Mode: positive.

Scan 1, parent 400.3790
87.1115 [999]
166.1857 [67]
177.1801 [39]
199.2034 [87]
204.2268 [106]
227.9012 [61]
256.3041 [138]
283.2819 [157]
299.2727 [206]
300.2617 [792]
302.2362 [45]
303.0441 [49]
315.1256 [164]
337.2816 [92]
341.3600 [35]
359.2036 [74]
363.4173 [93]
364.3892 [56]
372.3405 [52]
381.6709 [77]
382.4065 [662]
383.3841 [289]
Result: Best ion formula, uncertain: C24H50NO3+. Some main peaks are unassigned, so the spectrum may be mixed. It comes off at 14.9 min.

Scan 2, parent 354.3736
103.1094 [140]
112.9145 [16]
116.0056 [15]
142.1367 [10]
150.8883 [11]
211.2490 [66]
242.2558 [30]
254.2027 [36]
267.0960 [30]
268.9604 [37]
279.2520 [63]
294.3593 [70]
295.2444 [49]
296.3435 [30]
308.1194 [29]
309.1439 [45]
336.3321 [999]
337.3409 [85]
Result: Best ion formula, uncertain: C23H48NO+. This scan alone may not settle the call. Some main peaks are unassigned, so the spectrum may be mixed. It comes off at 14.9 min.

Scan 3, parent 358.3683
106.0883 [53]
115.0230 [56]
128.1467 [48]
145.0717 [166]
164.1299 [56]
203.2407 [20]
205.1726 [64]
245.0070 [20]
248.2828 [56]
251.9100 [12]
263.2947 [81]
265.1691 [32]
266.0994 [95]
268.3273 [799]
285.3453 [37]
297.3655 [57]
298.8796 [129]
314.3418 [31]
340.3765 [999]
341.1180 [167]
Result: Best ion formula, uncertain: C22H48NO2+. Some main peaks are unassigned, so the spectrum may be mixed. It comes off at 15.0 min.

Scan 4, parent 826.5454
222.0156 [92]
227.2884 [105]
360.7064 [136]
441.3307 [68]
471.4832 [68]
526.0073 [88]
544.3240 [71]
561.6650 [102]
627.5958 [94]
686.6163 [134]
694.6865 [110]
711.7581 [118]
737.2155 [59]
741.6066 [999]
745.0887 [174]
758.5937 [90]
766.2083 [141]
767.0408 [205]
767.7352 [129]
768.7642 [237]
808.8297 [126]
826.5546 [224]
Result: Best ion formula, uncertain: C41H81NO13P+. This ion alone may not settle the call. Some main peaks are unassigned, so the spectrum may be mixed. It comes off at 15.0 min.

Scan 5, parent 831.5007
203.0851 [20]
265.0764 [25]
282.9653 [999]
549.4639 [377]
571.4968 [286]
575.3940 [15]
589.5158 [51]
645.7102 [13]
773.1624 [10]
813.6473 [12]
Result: Likely the lipid PI 32:1 (C41H77O13P, [M+Na]+). This scan alone may not settle the call. (p = 0.72). It comes off at 15.0 min.
Fragment ions: 589.5158 C36H70NaO4+

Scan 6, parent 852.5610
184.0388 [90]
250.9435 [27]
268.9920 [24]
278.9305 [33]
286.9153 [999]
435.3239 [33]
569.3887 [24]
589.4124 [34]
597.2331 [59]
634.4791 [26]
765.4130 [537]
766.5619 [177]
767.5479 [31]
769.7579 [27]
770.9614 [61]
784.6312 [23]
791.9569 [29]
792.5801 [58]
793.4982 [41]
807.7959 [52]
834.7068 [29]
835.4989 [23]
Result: Best ion formula, uncertain: C48H79NNaO10+. This ion alone may not settle the call. Some main peaks are unassigned, so the spectrum may be mixed. It comes off at 15.1 min.

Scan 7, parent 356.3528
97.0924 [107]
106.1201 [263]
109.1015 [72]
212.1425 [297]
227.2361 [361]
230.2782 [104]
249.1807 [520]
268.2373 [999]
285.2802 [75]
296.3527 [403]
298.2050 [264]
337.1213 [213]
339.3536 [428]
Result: Composition C22H46NO2+; not identified further. It comes off at 15.1 min.

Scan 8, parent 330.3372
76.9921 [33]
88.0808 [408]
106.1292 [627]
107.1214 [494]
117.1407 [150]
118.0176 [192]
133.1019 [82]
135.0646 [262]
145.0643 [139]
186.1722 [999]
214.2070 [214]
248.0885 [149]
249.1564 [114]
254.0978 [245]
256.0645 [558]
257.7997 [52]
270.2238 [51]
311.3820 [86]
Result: Best ion formula, uncertain: C20H44NO2+. Some main peaks are unassigned, so the spectrum may be mixed. It comes off at 15.1 min.

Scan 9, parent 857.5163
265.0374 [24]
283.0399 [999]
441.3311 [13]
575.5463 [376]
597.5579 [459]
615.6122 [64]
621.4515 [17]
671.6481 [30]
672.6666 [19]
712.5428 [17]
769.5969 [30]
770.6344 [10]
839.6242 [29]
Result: Likely the lipid PI 34:2 (C43H79O13P, [M+Na]+). This scan alone may not settle the call. (p = 0.70). It comes off at 15.1 min.
Fragment ions: 597.5579 C39H74NaO2+

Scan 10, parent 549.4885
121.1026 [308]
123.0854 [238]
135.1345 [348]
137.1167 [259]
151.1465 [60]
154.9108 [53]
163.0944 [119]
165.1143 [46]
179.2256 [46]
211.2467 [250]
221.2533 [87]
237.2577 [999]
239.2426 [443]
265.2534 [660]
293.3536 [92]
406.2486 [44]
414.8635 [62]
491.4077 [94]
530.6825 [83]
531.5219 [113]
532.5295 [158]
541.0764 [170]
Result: Composition C35H65O4+; not identified further. It comes off at 15.2 min.

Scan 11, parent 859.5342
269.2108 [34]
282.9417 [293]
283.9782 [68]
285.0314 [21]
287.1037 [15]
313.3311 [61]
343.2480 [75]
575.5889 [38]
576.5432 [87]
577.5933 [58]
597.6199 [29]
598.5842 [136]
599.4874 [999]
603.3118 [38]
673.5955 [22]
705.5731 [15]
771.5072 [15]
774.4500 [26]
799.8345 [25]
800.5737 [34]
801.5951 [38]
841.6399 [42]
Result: C45H80O13P+; most likely C45H79O13P as [M+H]+. No structure assigned. This scan alone may not settle the call. (p = 0.76). It comes off at 15.3 min.
Fragment ions: 599.4874 C35H67O7+; 577.5933 C39H77O2+; 343.2480 C19H35O5+

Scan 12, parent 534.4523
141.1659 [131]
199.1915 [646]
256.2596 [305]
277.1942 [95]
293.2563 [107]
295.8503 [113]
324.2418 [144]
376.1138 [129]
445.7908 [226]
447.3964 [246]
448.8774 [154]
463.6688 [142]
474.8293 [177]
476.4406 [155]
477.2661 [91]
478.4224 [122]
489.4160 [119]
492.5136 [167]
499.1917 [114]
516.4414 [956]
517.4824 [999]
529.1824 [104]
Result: Best ion formula, uncertain: C33H60NO4+. Some main peaks are unassigned, so the spectrum may be mixed. It comes off at 15.3 min.

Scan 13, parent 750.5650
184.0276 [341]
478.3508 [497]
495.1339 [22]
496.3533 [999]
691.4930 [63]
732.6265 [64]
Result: Best ion formula, uncertain: C40H81NO9P+. Class: Glycerophospholipids. This scan alone may not settle the call. (p = 0.81). It comes off at 15.4 min.
Fragment ions: 691.4930 C37H72O9P+ loss of C3H9N

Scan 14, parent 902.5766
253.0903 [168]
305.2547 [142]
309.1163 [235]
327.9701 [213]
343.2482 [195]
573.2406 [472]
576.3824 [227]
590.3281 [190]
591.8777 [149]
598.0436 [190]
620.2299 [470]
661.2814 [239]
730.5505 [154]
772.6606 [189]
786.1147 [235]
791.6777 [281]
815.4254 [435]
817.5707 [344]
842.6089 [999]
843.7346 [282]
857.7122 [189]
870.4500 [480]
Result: Best ion formula, uncertain: C47H85NO13P+. Some main peaks are unassigned, so the spectrum may be mixed. It comes off at 15.5 min.

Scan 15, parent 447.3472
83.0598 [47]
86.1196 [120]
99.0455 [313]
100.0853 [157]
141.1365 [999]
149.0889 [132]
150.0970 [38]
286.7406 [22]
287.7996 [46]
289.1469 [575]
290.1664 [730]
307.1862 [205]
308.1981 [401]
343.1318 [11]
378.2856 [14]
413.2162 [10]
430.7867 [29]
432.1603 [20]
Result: Best ion formula, uncertain: C28H47O4+. This scan alone may not settle the call. Some main peaks are unassigned, so the spectrum may be mixed. It comes off at 15.6 min.

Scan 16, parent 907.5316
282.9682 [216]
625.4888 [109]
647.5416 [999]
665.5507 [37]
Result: C47H81NaO13P+; most likely C47H81O13P as [M+Na]+. No structure assigned. This scan alone may not settle the call. (p = 0.91). It comes off at 15.6 min.
Fragment ions: 647.5416 C44H71O3+

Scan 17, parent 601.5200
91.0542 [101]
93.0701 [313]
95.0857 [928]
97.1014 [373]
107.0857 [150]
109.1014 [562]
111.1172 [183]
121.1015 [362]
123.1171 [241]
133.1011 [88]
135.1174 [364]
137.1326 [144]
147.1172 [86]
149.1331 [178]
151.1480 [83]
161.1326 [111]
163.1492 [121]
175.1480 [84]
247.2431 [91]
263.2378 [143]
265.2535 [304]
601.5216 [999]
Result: C39H69O4+; most likely C39H70O5 as [M+H-H2O]+. No structure assigned. (p = 0.82). It comes off at 15.7 min.
Fragment ions: 601.5216 C39H69O4+ (precursor); 265.2535 C18H33O+; 263.2378 C18H31O+; 247.2431 C18H31+; 175.1480 C13H19+; 163.1492 C12H19+; 161.1326 C12H17+; 151.1480 C11H19+; 149.1331 C11H17+; 147.1172 C11H15+; 137.1326 C10H17+; 135.1174 C10H15+; 133.1011 C10H13+; 123.1171 C9H15+; 121.1015 C9H13+; 111.1172 C8H15+; 109.1014 C8H13+; 107.0857 C8H11+; 97.1014 C7H13+; 95.0857 C7H11+; 93.0701 C7H9+; 91.0542 C7H7+

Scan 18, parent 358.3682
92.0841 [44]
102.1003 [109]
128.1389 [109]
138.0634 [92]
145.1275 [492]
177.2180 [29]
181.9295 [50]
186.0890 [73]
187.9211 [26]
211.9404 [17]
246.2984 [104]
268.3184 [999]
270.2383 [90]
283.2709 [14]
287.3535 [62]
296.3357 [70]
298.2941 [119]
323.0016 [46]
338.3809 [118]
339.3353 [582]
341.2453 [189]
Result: Best ion formula, uncertain: C22H48NO2+. It comes off at 15.8 min.

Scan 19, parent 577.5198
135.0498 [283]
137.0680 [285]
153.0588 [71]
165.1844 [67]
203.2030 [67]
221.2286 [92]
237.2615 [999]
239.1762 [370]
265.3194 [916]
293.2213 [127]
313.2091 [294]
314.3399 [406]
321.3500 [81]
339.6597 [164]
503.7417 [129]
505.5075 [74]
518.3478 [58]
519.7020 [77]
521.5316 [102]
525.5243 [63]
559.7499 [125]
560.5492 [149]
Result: Best ion formula, uncertain: C37H69O4+. Some main peaks are unassigned, so the spectrum may be mixed. It comes off at 15.8 min.

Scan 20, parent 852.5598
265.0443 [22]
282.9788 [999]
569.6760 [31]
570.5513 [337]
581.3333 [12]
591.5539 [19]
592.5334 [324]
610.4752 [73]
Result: Likely the lipid PI 34:2 (C43H79O13P, [M+NH4]+). This scan alone may not settle the call. (p = 0.72). It comes off at 16.0 min.

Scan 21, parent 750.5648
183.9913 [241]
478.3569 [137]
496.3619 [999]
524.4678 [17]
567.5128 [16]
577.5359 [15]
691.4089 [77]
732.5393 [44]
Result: Best ion formula, uncertain: C40H81NO9P+. This scan alone may not settle the call. It comes off at 16.0 min.

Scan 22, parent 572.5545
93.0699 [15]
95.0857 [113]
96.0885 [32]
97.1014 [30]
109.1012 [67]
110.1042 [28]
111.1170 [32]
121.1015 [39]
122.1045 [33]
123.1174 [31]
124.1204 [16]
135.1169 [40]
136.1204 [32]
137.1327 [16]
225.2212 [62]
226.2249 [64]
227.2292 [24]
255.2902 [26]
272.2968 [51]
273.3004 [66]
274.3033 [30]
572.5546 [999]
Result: Fragments with one fitting formula: 137.1327 C10H17+, 135.1169 C10H15+, 123.1174 C9H15+, 121.1015 C9H13+, 111.1170 C8H15+, 109.1012 C8H13+, 97.1014 C7H13+, 95.0857 C7H11+, 93.0699 C7H9+. No confident formula. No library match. It comes off at 16.0 min.

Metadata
Species: Homo sapiens
Mass spectrometer: LTQ Orbitrap Velos
Time: 48 h
Strain: HEK293T
Treatment: viral protein orf10 plasmid
Material: cells
Project: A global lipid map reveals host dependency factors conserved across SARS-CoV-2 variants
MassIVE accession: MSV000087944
